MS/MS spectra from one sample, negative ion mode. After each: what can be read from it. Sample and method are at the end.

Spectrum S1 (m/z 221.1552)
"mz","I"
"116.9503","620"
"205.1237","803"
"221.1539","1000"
Ion C14H21O2-, likely [M-H]- of C14H22O2; structure open. This scan alone may not settle the call. The spectrum may be mixed. Retention 327 s.
Annotated peaks: m/z 205.1237 C13H17O2- loss of CH4 | m/z 221.1539 C14H21O2- (precursor)
Candidates for C14H22O2 [M-H]-, with the chance of each: 2,5-Di-tert-butylhydroquinone, CC(C)(C)c1cc(O)c(C(C)(C)C)cc1O (0.28) | 2,6-Di-tert-butylhydroquinone, CC(C)(C)c1cc(O)cc(C(C)(C)C)c1O (0.08) | none of these (0.64)

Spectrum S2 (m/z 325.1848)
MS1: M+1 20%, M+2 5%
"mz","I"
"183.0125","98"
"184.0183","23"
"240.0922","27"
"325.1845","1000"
Likely Dodecylbenzenesulfonic acid, CCCCCCCCCCCCc1ccc(S(=O)(=O)O)cc1 or a close isomer (C18H30O3S, [M-H]-). Retention 427 s.
Annotated peaks: m/z 183.0125 C8H7O3S- | m/z 325.1845 C18H29O3S- (precursor)
Candidates for C18H30O3S [M-H]-, with the chance of each: 4-dodecan-3-ylbenzenesulfonic acid, CCCCCCCCCC(CC)c1ccc(S(=O)(=O)O)cc1 (0.28) | Dodecylbenzenesulfonic acid, CCCCCCCCCCCCc1ccc(S(=O)(=O)O)cc1 (0.09) | 2-dodecylbenzenesulfonic acid, CCCCCCCCCCCCc1ccccc1S(=O)(=O)O (0.07) | 4-(4,6,8-trimethylnonan-2-yl)benzenesulfonic acid, CC(C)CC(C)CC(C)CC(C)c1ccc(S(=O)(=O)O)cc1 (0.04) | none of these (0.52)

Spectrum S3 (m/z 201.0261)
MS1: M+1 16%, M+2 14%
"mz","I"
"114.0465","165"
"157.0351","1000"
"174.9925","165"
Tentative composition C5H5N4O5-. This scan alone may not settle the call. Retention 34 s.

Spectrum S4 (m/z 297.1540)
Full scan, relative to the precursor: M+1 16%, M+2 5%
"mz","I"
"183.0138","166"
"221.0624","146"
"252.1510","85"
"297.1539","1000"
Composition C16H25O3S-; not identified further. This scan alone may not settle the call. Retention 400 s.

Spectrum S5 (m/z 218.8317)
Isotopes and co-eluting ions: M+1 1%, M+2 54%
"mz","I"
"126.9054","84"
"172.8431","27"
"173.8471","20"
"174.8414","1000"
Likely inorganic or metal-containing ion. Retention 29 s.

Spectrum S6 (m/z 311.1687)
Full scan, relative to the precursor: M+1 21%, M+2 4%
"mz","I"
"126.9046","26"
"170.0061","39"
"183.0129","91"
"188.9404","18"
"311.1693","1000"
Tentatively 4-undecylbenzenesulfonic acid, CCCCCCCCCCCc1ccc(S(=O)(=O)O)cc1 or a related isomer (C17H28O3S, [M-H]-). Retention 413 s.
Annotated peaks: m/z 183.0129 C8H7O3S- | m/z 311.1693 C17H27O3S- (precursor)
Candidates for C17H28O3S [M-H]-, with the chance of each: 4-undecylbenzenesulfonic acid, CCCCCCCCCCCc1ccc(S(=O)(=O)O)cc1 (0.53) | 4-undecan-3-ylbenzenesulfonic acid, CCCCCCCCC(CC)c1ccc(S(=O)(=O)O)cc1 (0.05) | 4-(2-propyloctyl)benzenesulfonic acid, CCCCCCC(CCC)Cc1ccc(S(=O)(=O)O)cc1 (0.04) | none of these (0.38)

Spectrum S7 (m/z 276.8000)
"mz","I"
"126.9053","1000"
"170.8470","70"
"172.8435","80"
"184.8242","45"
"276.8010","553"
Likely inorganic or metal-containing ion. Retention 32 s.

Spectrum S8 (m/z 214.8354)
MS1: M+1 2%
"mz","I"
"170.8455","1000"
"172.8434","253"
[M-H]- of C2H2Br2O2, probably Dibromoacetic acid, O=C(O)C(Br)Br. Retention 32 s.
Annotated peaks: m/z 170.8455 CHBr2- loss of CO2
Candidates for C2H2Br2O2 [M-H]-, with the chance of each: Dibromoacetic acid, O=C(O)C(Br)Br (0.81) | none of these (0.19)

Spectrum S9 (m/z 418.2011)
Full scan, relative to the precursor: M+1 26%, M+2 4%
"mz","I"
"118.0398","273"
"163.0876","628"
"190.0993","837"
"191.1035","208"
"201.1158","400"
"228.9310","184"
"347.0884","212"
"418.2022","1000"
Tentative composition C22H24N7O2-. This scan alone may not settle the call. Retention 326 s.
Annotated peaks: m/z 163.0876 C9H11N2O- | m/z 190.0993 C10H12N3O- | m/z 201.1158 C13H15NO-• | m/z 418.2022 C22H24N7O2- (precursor)
Candidates for C22H25N7O2 [M-H]-, with the chance of each: Cn1cc(-c2[nH]c3cc(NC(=O)C(N)C4CCCCC4)cc4c3c2C=NNC4=O)cn1 (0.24) | Cc1n[nH]c(C)c1Cc1c(C(=O)N2CCC(c3ccnc4ccnn34)CC2)noc1C (0.03) | none of these (0.73)

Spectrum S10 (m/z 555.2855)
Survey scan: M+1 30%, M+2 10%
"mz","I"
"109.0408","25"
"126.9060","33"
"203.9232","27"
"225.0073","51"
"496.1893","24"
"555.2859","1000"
Tentatively the lipid SQMG 16:0 (C25H48O11S, [M-H]-). Retention 419 s.

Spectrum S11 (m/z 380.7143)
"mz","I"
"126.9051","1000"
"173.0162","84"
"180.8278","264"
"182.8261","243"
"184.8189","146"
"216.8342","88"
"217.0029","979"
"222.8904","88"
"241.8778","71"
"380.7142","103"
Likely inorganic or metal-containing ion. This scan alone may not settle the call. Retention 34 s.

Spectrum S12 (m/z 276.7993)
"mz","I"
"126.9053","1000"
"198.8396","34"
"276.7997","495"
Likely inorganic or metal-containing ion. This scan alone may not settle the call. Retention 42 s.

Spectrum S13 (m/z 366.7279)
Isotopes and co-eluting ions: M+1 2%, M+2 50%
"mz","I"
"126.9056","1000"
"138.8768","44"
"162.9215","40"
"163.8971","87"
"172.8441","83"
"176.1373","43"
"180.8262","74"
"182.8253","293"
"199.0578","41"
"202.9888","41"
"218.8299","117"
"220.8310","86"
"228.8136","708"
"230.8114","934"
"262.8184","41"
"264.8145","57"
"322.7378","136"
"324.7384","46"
Likely inorganic or metal-containing ion. Retention 31 s.

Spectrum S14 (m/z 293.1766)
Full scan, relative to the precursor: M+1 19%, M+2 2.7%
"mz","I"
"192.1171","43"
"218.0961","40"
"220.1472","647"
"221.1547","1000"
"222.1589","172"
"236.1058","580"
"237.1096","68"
Tentatively CC(C)(C)C1=CC(O)(CCC(=O)O)C=C(C(C)(C)C)C1=O or a related isomer (C17H26O4, [M-H]-). Retention 328 s.
Annotated peaks: m/z 220.1472 C14H20O2-• | m/z 221.1547 C14H21O2- loss of C3H4O2 | m/z 236.1058 C13H16O4-•
Candidates for C17H26O4 [M-H]-, with the chance of each: CC(C)(C)C1=CC(O)(CCC(=O)O)C=C(C(C)(C)C)C1=O (0.44) | 2-(3,5-ditert-butyl-4-hydroxyphenoxy)propanoic acid, CC(Oc1cc(C(C)(C)C)c(O)c(C(C)(C)C)c1)C(=O)O (0.10) | none of these (0.46)

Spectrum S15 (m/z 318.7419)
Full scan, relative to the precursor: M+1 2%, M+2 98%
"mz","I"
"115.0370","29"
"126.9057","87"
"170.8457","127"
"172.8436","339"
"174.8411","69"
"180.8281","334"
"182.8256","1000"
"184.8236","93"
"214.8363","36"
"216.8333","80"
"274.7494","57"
Likely inorganic or metal-containing ion. Retention 31 s.

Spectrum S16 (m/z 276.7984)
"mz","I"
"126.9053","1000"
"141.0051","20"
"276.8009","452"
Likely inorganic or metal-containing ion. This scan alone may not settle the call. Retention 43 s.

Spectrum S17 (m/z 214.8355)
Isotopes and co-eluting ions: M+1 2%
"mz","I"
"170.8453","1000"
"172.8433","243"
[M-H]- of C2H2Br2O2, probably Dibromoacetic acid, O=C(O)C(Br)Br. Retention 30 s.
Annotated peaks: m/z 170.8453 CHBr2- loss of CO2
Candidates for C2H2Br2O2 [M-H]-, with the chance of each: Dibromoacetic acid, O=C(O)C(Br)Br (0.81) | none of these (0.19)

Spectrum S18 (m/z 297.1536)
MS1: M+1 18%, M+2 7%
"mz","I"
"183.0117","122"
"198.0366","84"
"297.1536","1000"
Tentative composition C16H25O3S-. Retention 399 s.
Annotated peaks: m/z 183.0117 C8H7O3S- | m/z 198.0366 C9H10O3S-• | m/z 297.1536 C16H25O3S- (precursor)

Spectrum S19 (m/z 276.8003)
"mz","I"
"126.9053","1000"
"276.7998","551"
Likely inorganic or metal-containing ion. This scan alone may not settle the call. Retention 40 s.

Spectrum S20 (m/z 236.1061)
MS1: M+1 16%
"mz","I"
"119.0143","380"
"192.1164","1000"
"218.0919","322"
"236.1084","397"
Tentative composition C9H19NO4P-. Retention 328 s.
Candidates for C9H20NO4P [M-H]-, with the chance of each: 2-[[3-aminopropyl(hydroxy)phosphoryl]methyl]pentanoic acid, CCCC(CP(=O)(O)CCCN)C(=O)O (0.15) | none of these (0.85)

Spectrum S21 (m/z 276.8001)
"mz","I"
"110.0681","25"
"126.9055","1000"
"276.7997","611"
Likely inorganic or metal-containing ion. This scan alone may not settle the call. Retention 39 s.

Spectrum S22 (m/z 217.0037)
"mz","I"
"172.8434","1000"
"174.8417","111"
Likely inorganic or metal-containing ion. The spectrum may be mixed. Retention 34 s.

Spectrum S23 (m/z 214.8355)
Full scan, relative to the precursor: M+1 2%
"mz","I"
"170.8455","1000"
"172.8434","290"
[M-H]- of C2H2Br2O2, probably Dibromoacetic acid, O=C(O)C(Br)Br. Likely class: Carboxylic acids and derivatives. Retention 29 s.
Annotated peaks: m/z 170.8455 CHBr2- loss of CO2
Candidates for C2H2Br2O2 [M-H]-, with the chance of each: Dibromoacetic acid, O=C(O)C(Br)Br (0.81) | none of these (0.19)

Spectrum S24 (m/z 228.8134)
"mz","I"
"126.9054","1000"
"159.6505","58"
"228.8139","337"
Likely inorganic or metal-containing ion. This scan alone may not settle the call. Retention 34 s.

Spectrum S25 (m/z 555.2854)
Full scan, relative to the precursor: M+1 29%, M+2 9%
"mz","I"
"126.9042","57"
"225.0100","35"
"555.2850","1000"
Composition C25H47O11S-; not identified further. This scan alone may not settle the call. Retention 420 s.

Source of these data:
Species: Asparagopsis taxiformis
Mass spectrometer: Bruker timsTOF
Time: Spring
Material: gametophyte thalli
Sampling year: 2023
Run details: site: Bat galim; chromatography: Reversed phase; Phenomenex Kinetex C18 (50 x 2.1mm,1.7um); fractiontype: H'
Project: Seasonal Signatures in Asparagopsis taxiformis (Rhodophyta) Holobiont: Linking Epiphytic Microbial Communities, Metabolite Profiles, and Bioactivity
